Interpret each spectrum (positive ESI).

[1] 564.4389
strong (>30%): 104.1071 [C5H14NO+] 564.4366 [C30H63NO6P+ precursor]
medium (5-30%): 71.0738 85.1001 89.0592 133.0856 134.0869 161.1304 177.1143 184.0720 273.2210 [C19H29O+] 435.3810 [C28H51O3+] 481.3038 558.3740
Call: Probably LPC O-22:1, C30H62NO6P, as [M+H]+. Observed at 409 s.

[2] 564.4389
strong (>30%): 104.1069 [C5H14NO+] 184.0718
medium (5-30%): 57.0695 [C4H9+] 60.0810 [C3H10N+] 69.0697 [C5H9+] 86.0967 [C5H12N+] 87.1004 109.0993 124.0804 125.0001 [C2H6O4P+] 185.0772 199.1476 [C15H19+]
weak (<5%): 146.9820 292.2140
Call: Probably LPC O-22:1, C30H62NO6P, as [M+H]+. Observed at 409 s.

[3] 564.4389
strong (>30%): 60.0812 [C3H10N+] 86.0966 [C5H12N+] 104.1068 [C5H14NO+] 124.9997 [C2H6O4P+]
medium (5-30%): 55.0540 [C4H7+] 81.0710 89.0586 93.0684 95.0852 [C7H11+] 109.0989 131.0831 138.0675 145.1020 [C11H13+] 184.0729
Call: C30H63NO6P+; most likely C30H62NO6P as [M+H]+. No structure assigned. Likely class: Glycerophospholipids. Observed at 409 s.

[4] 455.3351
strong (>30%): 69.0704 [C5H9+] 79.0550 [C6H7+] 83.0851 [C6H11+] 85.1016 [C6H13+] 98.0133 123.1146 133.0993 137.0418 157.1012 [C12H13+] 257.0872 267.0812 270.2444 313.0779 455.3344 [C24H48NaO6+ precursor]
Call: Tentative composition C24H48NaO6+. This scan alone may not settle the call. Observed at 413 s.
Ranked candidates for C24H48O6 [M+Na]+: 3-(2,3-Dihydroxypropoxy)-2-hydroxypropyl stearate, CCCCCCCCCCCCCCCCCC(=O)OCC(O)COCC(O)CO (0.13) | 2-(hydroxymethyl)-6-(16-methylheptadecoxy)oxane-3,4,5-triol, CC(C)CCCCCCCCCCCCCCCOC1OC(CO)C(O)C(O)C1O (0.05) | something else (0.82)

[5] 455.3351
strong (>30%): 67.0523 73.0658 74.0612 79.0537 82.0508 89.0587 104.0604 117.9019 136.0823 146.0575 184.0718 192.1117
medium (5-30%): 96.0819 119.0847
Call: Small ions: 119.0847 C9H11+, 79.0537 C6H7+. Observed at 413 s.

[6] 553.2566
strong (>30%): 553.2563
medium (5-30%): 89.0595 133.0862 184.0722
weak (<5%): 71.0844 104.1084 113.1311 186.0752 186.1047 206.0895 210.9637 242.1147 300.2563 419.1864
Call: Small ions: 133.0862 C6H13O3+, 89.0595 C4H9O2+. Observed at 414 s.

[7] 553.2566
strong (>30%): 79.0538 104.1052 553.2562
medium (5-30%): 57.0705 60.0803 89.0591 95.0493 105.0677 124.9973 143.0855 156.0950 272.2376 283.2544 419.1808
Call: Small ions: 143.0855 C11H11+, 95.0493 C6H7O+, 89.0591 C4H9O2+, 79.0538 C6H7+, 60.0803 C3H10N+, 57.0705 C4H9+. Observed at 414 s.

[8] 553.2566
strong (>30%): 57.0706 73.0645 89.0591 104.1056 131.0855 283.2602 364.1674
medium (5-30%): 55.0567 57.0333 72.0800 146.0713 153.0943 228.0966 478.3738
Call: Small ions: 131.0855 C10H11+, 89.0591 C4H9O2+, 72.0800 C4H10N+, 57.0706 C4H9+, 57.0333 C3H5O+. Observed at 414 s.

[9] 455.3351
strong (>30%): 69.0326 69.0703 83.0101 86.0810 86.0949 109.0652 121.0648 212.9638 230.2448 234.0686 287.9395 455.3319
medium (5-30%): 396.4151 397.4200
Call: Small ions: 109.0652 C7H9O+, 69.0703 C5H9+. Observed at 415 s.

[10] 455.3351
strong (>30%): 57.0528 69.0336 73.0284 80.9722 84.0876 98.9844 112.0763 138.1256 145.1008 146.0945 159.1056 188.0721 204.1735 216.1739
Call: Tentative composition C24H48NaO6+. This scan alone may not settle the call. Observed at 415 s.

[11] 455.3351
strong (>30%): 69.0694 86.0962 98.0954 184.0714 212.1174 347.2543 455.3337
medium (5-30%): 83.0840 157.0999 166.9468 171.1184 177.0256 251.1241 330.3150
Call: Small ions: 86.0962 C5H12N+, 69.0694 C5H9+. Observed at 418 s.

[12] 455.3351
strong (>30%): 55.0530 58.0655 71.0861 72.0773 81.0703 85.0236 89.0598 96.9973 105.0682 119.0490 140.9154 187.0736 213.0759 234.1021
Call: Tentative composition C24H48NaO6+. This scan alone may not settle the call. Observed at 418 s.

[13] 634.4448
strong (>30%): 57.0688 67.0542 [C5H7+] 71.0486 [C4H7O+] 81.0702 [C6H9+] 83.0848 [C6H11+] 95.0851 [C7H11+] 97.0646 [C6H9O+] 147.1151 168.0759 184.0707 257.1743 [C14H25O4+] 280.3018 525.1758
medium (5-30%): 165.1281 [C11H17O+]
Call: Tentative composition C33H65NO8P+. Observed at 418 s.

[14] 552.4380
strong (>30%): 104.1072 [C5H14NO+] 184.0731
medium (5-30%): 57.0694 [C4H9+] 60.0809 [C3H10N+] 75.0444 [C3H7O2+] 86.0962 [C5H12N+] 98.9821 105.1096 124.9997 [C2H6O4P+] 133.0892 166.0590 175.1081 185.0794 187.0967
Call: Tentatively the lipid LPC O-21:0 (C29H62NO6P, [M+H]+). Observed at 419 s.

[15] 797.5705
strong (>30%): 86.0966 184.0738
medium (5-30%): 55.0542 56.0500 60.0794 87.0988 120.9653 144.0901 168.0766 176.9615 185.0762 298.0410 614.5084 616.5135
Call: Small ions: 86.0966 C5H12N+, 56.0500 C3H6N+, 55.0542 C4H7+. Observed at 420 s.

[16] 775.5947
strong (>30%): 86.0967 [C5H12N+] 184.0736
medium (5-30%): 69.0683 124.9990
Call: C42H84N2O8P+; most likely C42H80NO8P as [M+NH4]+. No structure assigned. Likely class: Glycerophospholipids. Observed at 420 s.

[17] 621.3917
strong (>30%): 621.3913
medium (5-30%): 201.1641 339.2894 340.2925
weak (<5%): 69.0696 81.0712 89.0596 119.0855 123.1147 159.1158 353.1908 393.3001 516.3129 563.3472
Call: Small ions: 159.1158 C12H15+, 119.0855 C9H11+, 89.0596 C4H9O2+, 69.0696 C5H9+. Observed at 421 s.

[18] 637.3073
strong (>30%): 581.2427 [C29H43O8P2+] 582.2487 637.3051 [C33H51O8P2+ precursor]
medium (5-30%): 337.0221 [C11H15O8P2+] 393.0857 [C15H23O8P2+] 525.1782 [C25H35O8P2+] 526.1863 583.2518
weak (<5%): 57.0698 [C4H9+]
Call: Tentative composition C33H51O8P2+. Observed at 422 s.
Ranked candidates for C33H50O8P2 [M+H]+: CC(C)(C)c1ccc(OP2(=O)OCC3(CO2)COP(=O)(Oc2ccc(C(C)(C)C)cc2C(C)(C)C)OC3)c(C(C)(C)C)c1 (0.47) | something else (0.53)

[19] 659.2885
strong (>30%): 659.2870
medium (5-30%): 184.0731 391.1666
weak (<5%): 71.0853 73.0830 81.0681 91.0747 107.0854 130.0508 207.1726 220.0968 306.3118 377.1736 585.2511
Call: Small ions: 107.0854 C8H11+, 91.0747 C4H11O2+, 71.0853 C5H11+. Observed at 423 s.

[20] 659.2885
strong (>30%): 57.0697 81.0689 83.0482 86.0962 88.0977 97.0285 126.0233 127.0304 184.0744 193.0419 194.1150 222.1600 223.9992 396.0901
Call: Small ions: 97.0285 C5H5O2+, 86.0962 C5H12N+, 81.0689 C6H9+, 57.0697 C4H9+. Observed at 423 s.

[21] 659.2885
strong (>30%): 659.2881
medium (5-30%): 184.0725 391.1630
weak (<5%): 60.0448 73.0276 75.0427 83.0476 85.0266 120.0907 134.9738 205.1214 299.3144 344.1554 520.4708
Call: Small ions: 73.0276 C3H5O2+, 60.0448 C2H6NO+. Observed at 424 s.

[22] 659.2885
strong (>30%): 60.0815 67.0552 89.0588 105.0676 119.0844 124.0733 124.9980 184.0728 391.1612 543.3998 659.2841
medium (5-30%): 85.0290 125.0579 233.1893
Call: Small ions: 89.0588 C4H9O2+, 85.0290 C4H5O2+, 60.0815 C3H10N+. Observed at 425 s.

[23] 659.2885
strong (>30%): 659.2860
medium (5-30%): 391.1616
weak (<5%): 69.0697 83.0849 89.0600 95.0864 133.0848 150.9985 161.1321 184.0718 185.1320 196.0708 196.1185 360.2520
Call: Small ions: 161.1321 C12H17+, 95.0864 C7H11+, 89.0600 C4H9O2+, 83.0849 C6H11+, 69.0697 C5H9+. Observed at 426 s.

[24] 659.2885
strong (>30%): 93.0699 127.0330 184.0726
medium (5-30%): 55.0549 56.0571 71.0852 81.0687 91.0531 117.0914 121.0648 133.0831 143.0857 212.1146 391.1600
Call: Small ions: 143.0857 C11H11+, 117.0914 C6H13O2+, 93.0699 C7H9+, 71.0852 C5H11+, 55.0549 C4H7+. Observed at 426 s.

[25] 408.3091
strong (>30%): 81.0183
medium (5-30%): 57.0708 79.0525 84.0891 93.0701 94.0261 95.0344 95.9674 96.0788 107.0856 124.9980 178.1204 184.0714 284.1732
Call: Tentative formulas, best first: C24H42NO4+ (48% of fragment height). Small ions: 107.0856 C8H11+, 95.0344 C3H3N4+, 93.0701 C7H9+. Observed at 428 s.

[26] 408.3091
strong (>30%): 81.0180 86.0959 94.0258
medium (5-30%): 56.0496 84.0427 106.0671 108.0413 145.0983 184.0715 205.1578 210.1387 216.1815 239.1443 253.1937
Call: Tentative formulas, best first: C24H42NO4+ (43% of fragment height). Small ions: 86.0959 C5H12N+, 56.0496 C3H6N+. Observed at 429 s.

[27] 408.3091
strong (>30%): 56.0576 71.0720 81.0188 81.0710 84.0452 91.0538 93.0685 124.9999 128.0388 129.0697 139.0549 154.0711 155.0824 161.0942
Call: Small ions: 139.0549 C11H7+, 129.0697 C10H9+, 91.0538 C7H7+, 84.0452 C4H6NO+. Observed at 429 s.

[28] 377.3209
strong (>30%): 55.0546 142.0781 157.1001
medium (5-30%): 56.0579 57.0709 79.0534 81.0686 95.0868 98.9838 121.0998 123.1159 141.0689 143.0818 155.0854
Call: Small ions: 155.0854 C12H11+, 141.0689 C11H9+, 123.1159 C9H15+, 79.0534 C6H7+, 55.0546 C4H7+. Observed at 430 s.

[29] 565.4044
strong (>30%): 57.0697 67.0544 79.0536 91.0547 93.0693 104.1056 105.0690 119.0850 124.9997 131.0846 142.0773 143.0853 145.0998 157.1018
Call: Small ions: 157.1018 C12H13+, 143.0853 C11H11+, 131.0846 C10H11+, 119.0850 C9H11+, 105.0690 C8H9+, 93.0693 C7H9+, 91.0547 C7H7+, 79.0536 C6H7+, 67.0544 C5H7+, 57.0697 C4H9+. Observed at 430 s.

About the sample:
Organism: Tunicata
Mass spectrometer: 6545 Q-TOF LC/MS
Preparation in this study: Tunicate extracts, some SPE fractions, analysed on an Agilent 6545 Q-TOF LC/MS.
Material: tunicate
Method: Agilent 6545 Q-TOF LC/MS
Title: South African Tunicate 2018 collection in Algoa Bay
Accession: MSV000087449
